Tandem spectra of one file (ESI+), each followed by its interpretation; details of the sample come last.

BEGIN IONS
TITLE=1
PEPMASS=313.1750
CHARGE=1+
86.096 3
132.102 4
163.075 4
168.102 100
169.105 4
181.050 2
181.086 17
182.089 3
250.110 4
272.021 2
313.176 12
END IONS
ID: Best ion formula, uncertain: C15H25N2O5+. Another ion of the same compound would help confirm this. RT 3.0 min.
Peak assignments: 313.176: C15H25N2O5+ precursor; 181.086: C10H13O3+; 168.102: C9H14NO2+

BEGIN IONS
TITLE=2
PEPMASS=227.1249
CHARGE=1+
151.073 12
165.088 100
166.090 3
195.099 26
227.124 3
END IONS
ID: Best ion formula, uncertain: C10H20NaO4+. Another ion of the same compound would help confirm this. RT 3.0 min.
Peak assignments: 227.124: C10H20NaO4+ precursor; 195.099: C9H16NaO3+ (CH4O lost); 165.088: C8H14NaO2+ (C2H6O2 lost); 151.073: C7H12NaO2+ (C3H8O2 lost)

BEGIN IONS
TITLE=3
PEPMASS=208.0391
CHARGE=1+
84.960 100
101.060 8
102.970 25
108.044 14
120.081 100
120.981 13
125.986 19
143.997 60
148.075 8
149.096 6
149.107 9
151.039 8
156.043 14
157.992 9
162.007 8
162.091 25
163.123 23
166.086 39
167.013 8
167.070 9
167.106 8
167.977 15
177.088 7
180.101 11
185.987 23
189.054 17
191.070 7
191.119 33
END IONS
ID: Unknown. RT 3.0 min.

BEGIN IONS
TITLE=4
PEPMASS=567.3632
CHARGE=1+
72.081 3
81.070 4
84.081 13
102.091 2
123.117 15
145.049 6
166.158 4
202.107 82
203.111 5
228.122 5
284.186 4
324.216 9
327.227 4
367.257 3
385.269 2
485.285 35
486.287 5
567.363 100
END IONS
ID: Ion C30H51N2O8+, likely [M+H]+ of C30H50N2O8; structure open. RT 3.0 min.
Peak assignments: 567.363: C30H51N2O8+ precursor; 485.285: C24H41N2O8+ (C6H10 lost); 367.257: C20H35N2O4+; 327.227: C17H31N2O4+; 324.216: C18H30NO4+; 284.186: C15H26NO4+; 228.122: C11H18NO4+; 202.107: C9H16NO4+; 166.158: C11H20N+; 145.049: C6H9O4+; 123.117: C9H15+; 84.081: C5H10N+; 81.070: C6H9+

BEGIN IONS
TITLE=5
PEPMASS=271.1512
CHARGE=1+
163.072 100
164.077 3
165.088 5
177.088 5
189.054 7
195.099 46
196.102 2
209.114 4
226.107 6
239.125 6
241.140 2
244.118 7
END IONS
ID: Best ion formula, uncertain: C10H19N6O3+. Another ion of the same compound would help confirm this. Some main peaks are unassigned, so the spectrum may be mixed. RT 2.9 min.

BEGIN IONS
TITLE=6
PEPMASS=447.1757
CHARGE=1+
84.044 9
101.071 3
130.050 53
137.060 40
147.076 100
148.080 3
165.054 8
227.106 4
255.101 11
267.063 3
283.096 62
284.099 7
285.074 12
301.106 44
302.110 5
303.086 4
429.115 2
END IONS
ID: Ion C22H27N2O8+, likely [M+H]+ of C22H26N2O8; structure open. RT 3.1 min.
Peak assignments: 303.086: C16H15O6+; 301.106: C17H17O5+; 283.096: C17H15O4+; 255.101: C16H15O3+; 227.106: C15H15O2+; 165.054: C9H9O3+; 147.076: C5H11N2O3+; 137.060: C8H9O2+; 130.050: C5H8NO3+; 84.044: C4H6NO+

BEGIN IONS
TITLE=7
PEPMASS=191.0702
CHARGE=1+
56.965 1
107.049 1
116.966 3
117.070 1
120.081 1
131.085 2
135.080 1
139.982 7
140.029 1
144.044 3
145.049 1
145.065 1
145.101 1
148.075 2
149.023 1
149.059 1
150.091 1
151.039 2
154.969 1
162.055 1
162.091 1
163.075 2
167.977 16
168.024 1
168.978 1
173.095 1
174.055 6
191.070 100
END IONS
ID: Best ion formula, uncertain: C11H11O3+. A better scan would help confirm this. RT 3.1 min.

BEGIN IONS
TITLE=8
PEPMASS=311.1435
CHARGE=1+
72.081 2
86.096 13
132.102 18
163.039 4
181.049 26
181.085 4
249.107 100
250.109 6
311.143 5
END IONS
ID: Ion C10H20N6NaO4+, likely [M+Na]+ of C10H20N6O4; structure open. Class: Organooxygen compounds. Another ion of the same compound would help confirm this. RT 3.0 min.
Peak assignments: 311.143: C10H20N6NaO4+ precursor; 249.107: C8H14N6NaO2+ (C2H6O2 lost); 132.102: C6H14NO2+; 86.096: C5H12N+

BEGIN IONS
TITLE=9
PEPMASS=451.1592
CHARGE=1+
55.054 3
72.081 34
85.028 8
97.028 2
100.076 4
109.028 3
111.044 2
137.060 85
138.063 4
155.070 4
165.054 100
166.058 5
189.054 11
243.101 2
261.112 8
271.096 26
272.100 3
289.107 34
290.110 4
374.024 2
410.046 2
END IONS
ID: Ion C22H27O10+, likely [M+H]+ of C22H26O10; structure open. RT 2.9 min.
Peak assignments: 289.107: C16H17O5+; 271.096: C16H15O4+; 261.112: C15H17O4+; 189.054: C11H9O3+; 165.054: C9H9O3+; 137.060: C8H9O2+; 85.028: C4H5O2+

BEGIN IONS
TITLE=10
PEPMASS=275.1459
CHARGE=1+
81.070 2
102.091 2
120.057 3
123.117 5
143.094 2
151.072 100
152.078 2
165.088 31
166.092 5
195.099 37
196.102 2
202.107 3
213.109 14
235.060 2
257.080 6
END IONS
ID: Fragments with one fitting formula: 123.117 C9H15+. RT 3.1 min.

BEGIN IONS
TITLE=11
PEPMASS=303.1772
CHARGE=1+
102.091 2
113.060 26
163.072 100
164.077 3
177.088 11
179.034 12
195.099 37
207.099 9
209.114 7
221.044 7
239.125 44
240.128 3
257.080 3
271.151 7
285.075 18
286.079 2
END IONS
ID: Best ion formula, uncertain: C11H23N6O4+. RT 3.0 min.
Peak assignments: 271.151: C10H19N6O3+ (CH4O lost); 239.125: C9H15N6O2+ (C2H8O2 lost); 209.114: C8H13N6O+ (C3H10O3 lost); 207.099: C8H11N6O+ (C3H12O3 lost); 163.072: C6H7N6+; 113.060: C6H9O2+

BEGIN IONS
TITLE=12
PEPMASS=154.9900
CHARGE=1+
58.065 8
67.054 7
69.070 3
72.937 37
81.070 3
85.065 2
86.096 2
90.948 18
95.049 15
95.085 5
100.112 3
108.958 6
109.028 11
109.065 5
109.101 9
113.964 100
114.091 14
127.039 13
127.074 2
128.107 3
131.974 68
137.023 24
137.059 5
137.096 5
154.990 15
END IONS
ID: Probably not a sample metabolite as such: iron adduct ion, FeC4H7N2O+. RT 3.0 min.

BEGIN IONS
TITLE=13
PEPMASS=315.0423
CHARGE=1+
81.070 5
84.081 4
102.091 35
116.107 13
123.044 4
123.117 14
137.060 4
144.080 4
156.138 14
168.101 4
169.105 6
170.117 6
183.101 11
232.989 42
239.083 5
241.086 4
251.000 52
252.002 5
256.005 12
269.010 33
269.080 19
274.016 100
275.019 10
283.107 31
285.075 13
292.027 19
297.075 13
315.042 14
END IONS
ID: Fragments with one fitting formula: 102.091 C5H12NO+, 81.070 C6H9+. RT 3.0 min.

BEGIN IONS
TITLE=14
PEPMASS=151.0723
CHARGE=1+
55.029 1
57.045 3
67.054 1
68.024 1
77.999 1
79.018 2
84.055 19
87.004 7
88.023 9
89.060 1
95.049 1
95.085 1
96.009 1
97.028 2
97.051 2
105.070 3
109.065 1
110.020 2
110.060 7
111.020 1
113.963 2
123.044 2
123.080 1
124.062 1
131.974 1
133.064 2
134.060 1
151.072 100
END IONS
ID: Fragments with one fitting formula: 110.060 C6H8NO+, 97.051 C3H5N4+, 95.085 C7H11+, 95.049 C6H7O+, 84.055 C3H6N3+, 79.018 C5H3O+, 68.024 C2H2N3+, 57.045 C2H5N2+. RT 3.0 min.

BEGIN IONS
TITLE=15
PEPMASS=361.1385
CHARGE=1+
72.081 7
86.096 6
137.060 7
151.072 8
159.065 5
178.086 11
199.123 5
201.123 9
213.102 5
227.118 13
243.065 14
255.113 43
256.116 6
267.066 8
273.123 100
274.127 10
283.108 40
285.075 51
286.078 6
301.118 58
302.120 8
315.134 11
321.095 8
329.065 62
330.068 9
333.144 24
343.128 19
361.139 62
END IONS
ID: Ion C18H21N2O6+, likely [M+H]+ of C18H20N2O6; structure open. RT 3.1 min.
Peak assignments: 361.139: C18H21N2O6+ precursor; 343.128: C18H19N2O5+ (H2O lost); 333.144: C17H21N2O5+ (CO lost); 315.134: C17H19N2O4+ (CH2O2 lost); 301.118: C16H17N2O4+ (C2H4O2 lost); 285.075: C16H13O5+ (C2H8N2O lost); 283.108: C16H15N2O3+ (C2H6O3 lost); 273.123: C15H17N2O3+ (C3H4O3 lost); 255.113: C15H15N2O2+; 243.065: C14H11O4+; 227.118: C14H15N2O+; 213.102: C13H13N2O+; 199.123: C13H15N2+; 178.086: C10H12NO2+; 159.065: C7H11O4+; 137.060: C8H9O2+; 86.096: C5H12N+; 72.081: C4H10N+

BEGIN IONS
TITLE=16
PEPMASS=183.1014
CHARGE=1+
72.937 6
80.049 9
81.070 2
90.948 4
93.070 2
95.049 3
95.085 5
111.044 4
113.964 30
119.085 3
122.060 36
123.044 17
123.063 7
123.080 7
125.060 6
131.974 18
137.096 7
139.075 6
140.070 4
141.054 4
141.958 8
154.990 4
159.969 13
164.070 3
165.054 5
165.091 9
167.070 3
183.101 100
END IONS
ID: Ion C10H15O3+, likely [M+H]+ of C10H14O3; structure open. RT 3.0 min.

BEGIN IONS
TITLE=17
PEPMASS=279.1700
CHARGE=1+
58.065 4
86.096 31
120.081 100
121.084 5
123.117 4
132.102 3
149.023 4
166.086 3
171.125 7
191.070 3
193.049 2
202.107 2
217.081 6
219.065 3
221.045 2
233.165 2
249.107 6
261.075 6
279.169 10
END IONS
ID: [M+H]+ of C15H22N2O3; a weak lead is H-Phe-Leu-OH, CC(C)CC(NC(=O)C(N)Cc1ccccc1)C(=O)O or something close to it. Class: Carboxylic acids and derivatives. RT 3.0 min.
Peak assignments: 279.169: C15H23N2O3+ precursor; 120.081: C8H10N+; 86.096: C5H12N+

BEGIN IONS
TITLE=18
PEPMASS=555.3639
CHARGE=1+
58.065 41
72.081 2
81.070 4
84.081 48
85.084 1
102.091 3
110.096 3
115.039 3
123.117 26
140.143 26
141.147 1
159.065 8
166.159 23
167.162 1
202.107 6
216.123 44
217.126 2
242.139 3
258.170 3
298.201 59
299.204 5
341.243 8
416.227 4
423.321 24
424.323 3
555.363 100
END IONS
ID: Ion C29H51N2O8+, likely [M+H]+ of C29H50N2O8; structure open. RT 3.1 min.
Peak assignments: 555.363: C29H51N2O8+ precursor; 423.321: C24H43N2O4+; 416.227: C20H34NO8+; 341.243: C18H33N2O4+; 298.201: C16H28NO4+; 258.170: C13H24NO4+; 242.139: C12H20NO4+; 216.123: C10H18NO4+; 202.107: C9H16NO4+; 166.159: C11H20N+; 159.065: C7H11O4+; 140.143: C9H18N+; 123.117: C9H15+; 115.039: C5H7O3+; 110.096: C7H12N+; 102.091: C5H12NO+; 84.081: C5H10N+; 81.070: C6H9+; 58.065: C3H8N+

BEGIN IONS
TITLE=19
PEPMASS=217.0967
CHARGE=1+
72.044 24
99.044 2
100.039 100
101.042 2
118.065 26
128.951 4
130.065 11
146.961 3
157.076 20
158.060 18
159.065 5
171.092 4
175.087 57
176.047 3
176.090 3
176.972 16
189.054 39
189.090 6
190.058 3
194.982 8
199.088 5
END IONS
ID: Likely N-Acetyl-beta-oxotryptamine, CC(=O)NCC(=O)c1c[nH]c2ccccc12 (C12H12N2O2, [M+H]+). RT 3.0 min.
Structure candidates for C12H12N2O2 [M+H]+, most likely first: N-Acetyl-beta-oxotryptamine, CC(=O)NCC(=O)c1c[nH]c2ccccc12: 0.70; N-[(1S)-1-(1H-indol-3-yl)-2-oxoethyl]acetamide, CC(=O)NC(C=O)c1c[nH]c2ccccc12: 0.04; not listed: 0.26
Peak assignments: 175.087: C10H11N2O+ (C2H2O lost); 171.092: C11H11N2+ (CH2O2 lost); 158.060: C10H8NO+ (piece *CC(=O)c1c[nH]c2ccccc12); 157.076: C10H9N2+ (C2H4O2 lost); 130.065: C9H8N+ indolylmethyl (quinolinium); 118.065: C8H8N+ (piece *c1c[nH]c2ccccc12); 100.039: C4H6NO2+ (piece *C(=O)CNC(C)=O); 72.044: C3H6NO+

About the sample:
Organism or sample type: Alternaria
Mass spectrometer: Q Exactive
Run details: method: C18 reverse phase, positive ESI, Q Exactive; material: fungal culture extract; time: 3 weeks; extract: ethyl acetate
Study: Chemical and Genetic Fungal Diversity
